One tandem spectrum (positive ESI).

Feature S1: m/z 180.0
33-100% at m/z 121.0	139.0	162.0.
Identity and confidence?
Reads as inorganic or metal-containing ion. A better scan would help confirm this. tR 1.8 min.

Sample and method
Mass spectrometer: ABI Sciex 5600 TripleTOF
Run type: standard
Sample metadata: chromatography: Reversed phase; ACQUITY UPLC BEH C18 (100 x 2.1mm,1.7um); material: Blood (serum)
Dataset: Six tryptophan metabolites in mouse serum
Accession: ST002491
